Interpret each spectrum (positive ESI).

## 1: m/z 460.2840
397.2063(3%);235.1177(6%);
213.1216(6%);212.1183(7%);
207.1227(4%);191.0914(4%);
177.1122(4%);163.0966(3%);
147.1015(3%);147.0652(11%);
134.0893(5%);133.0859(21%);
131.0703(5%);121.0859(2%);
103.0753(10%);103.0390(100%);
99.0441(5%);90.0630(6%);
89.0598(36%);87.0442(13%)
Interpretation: Best ion formula, uncertain: C21H39N4O7+. The selected precursor is its M+1 isotope peak. Elutes at 247 s.

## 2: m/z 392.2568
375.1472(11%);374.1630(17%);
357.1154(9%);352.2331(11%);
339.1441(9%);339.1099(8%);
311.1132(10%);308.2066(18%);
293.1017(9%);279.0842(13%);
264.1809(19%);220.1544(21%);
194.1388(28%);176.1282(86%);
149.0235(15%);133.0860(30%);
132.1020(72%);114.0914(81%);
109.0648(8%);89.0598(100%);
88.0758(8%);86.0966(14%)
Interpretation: Fragments with one fitting formula: 133.0860 C6H13O3+, 132.1020 C6H14NO2+, 114.0914 C6H12NO+, 109.0648 C7H9O+, 89.0598 C4H9O2+, 88.0758 C4H10NO+, 86.0966 C5H12N+. Possible markers: 133.0860 (polyethylene glycol unit), 89.0598 (polyethylene glycol unit). Elutes at 262 s.

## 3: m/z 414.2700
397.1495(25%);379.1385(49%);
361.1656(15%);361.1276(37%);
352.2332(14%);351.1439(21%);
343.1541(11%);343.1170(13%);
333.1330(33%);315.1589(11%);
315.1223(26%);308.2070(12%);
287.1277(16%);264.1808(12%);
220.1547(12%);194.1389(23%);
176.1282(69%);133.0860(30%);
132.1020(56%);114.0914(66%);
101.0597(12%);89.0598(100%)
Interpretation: [M+H]+ of C18H39NO9; a weak lead is OCCOCCOCCOCCNCCOCCOCCOCCOCCO or something close to it. Elutes at 268 s.
Fragment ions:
- 89.0598: C4H9O2+
- 101.0597: C5H9O2+
- 114.0914: C6H12NO+
- 132.1020: C6H14NO2+
- 133.0860: C6H13O3+
- 176.1282: C8H18NO3+
- 194.1389: C8H20NO4+
- 220.1547: C10H22NO4+
- 264.1808: C12H26NO5+
- 308.2070: C14H30NO6+
- 352.2332: C16H34NO7+

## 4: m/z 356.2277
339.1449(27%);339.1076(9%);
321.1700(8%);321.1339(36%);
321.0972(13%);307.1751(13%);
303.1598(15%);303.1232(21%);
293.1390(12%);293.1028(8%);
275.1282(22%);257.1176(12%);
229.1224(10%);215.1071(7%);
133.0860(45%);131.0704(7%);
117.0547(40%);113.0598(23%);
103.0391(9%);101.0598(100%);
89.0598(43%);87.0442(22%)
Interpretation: Likely formula C15H30O8 ([M+NH4]+, ion C15H34NO8+). This scan alone may not settle the call. Elutes at 269 s.
Chance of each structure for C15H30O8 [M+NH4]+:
- COCCOCCOCCOCCOCCOCCC(=O)OC 0.36
- COCCOCCOCCOCCOCCOCCOCC=O 0.04
- other 0.60
Fragment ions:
- 87.0442: C4H7O2+
- 89.0598: C4H9O2+
- 101.0598: C5H9O2+
- 103.0391: C4H7O3+
- 113.0598: C6H9O2+
- 117.0547: C5H9O3+
- 131.0704: C6H11O3+
- 133.0860: C6H13O3+
- 307.1751: C14H27O7+

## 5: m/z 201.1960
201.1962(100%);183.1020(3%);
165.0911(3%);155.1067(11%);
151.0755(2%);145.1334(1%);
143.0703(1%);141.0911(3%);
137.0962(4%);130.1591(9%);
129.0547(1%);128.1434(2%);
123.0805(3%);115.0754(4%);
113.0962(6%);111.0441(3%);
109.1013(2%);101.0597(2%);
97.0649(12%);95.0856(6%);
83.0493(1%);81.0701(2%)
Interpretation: Best ion formula, uncertain: C11H25N2O+. The call may need more than this one scan. Elutes at 270 s.

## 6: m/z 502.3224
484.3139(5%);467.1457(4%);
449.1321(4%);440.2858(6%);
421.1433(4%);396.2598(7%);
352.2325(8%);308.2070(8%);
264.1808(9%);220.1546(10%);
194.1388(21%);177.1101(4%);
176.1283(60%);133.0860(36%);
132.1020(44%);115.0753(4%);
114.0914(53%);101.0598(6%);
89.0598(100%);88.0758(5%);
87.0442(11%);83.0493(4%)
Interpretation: Best ion formula, uncertain: C22H48NO11+. Elutes at 293 s.
Fragment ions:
- 87.0442: C4H7O2+
- 88.0758: C4H10NO+
- 89.0598: C4H9O2+
- 101.0598: C5H9O2+
- 114.0914: C6H12NO+
- 115.0753: C6H11O2+
- 132.1020: C6H14NO2+
- 133.0860: C6H13O3+
- 176.1283: C8H18NO3+
- 194.1388: C8H20NO4+
- 220.1546: C10H22NO4+
- 264.1808: C12H26NO5+
- 308.2070: C14H30NO6+
- 352.2325: C16H34NO7+
- 396.2598: C18H38NO8+
- 440.2858: C20H42NO9+

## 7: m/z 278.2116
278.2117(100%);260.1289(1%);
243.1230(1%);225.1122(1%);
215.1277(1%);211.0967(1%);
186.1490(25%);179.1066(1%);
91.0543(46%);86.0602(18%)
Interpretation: Likely formula C17H28NO2 ([M]+, ion C17H28NO2+). Elutes at 297 s.
Chance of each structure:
- C[N+](C)(CCCCCCCC(=O)O)Cc1ccccc1 as [M]+ (in silico) 0.18
- 10-(benzylamino)decanoic acid, O=C(O)CCCCCCCCCNCc1ccccc1 as [M+H]+ 0.04
- other 0.78
Fragment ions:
- 86.0602: C4H8NO+
- 91.0543: C7H7+
- 186.1490: C10H20NO2+
- 278.2117: C17H28NO2+ (precursor)

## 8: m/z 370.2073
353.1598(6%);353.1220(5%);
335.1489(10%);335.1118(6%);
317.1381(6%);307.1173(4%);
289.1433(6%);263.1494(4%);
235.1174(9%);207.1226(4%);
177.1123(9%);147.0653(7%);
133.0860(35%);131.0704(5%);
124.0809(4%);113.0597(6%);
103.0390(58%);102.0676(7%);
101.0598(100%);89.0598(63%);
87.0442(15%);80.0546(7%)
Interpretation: Likely formula C15H28O9 ([M+NH4]+, ion C15H32NO9+). Elutes at 297 s.
Fragment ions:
- 87.0442: C4H7O2+
- 89.0598: C4H9O2+
- 101.0598: C5H9O2+
- 103.0390: C4H7O3+
- 113.0597: C6H9O2+
- 131.0704: C6H11O3+
- 133.0860: C6H13O3+
- 147.0653: C6H11O4+
- 177.1123: C8H17O4+
- 235.1174: C10H19O6+
- 263.1494: C12H23O6+

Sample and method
Source given for the study: environmental samples
Instrument: Q Exactive
Study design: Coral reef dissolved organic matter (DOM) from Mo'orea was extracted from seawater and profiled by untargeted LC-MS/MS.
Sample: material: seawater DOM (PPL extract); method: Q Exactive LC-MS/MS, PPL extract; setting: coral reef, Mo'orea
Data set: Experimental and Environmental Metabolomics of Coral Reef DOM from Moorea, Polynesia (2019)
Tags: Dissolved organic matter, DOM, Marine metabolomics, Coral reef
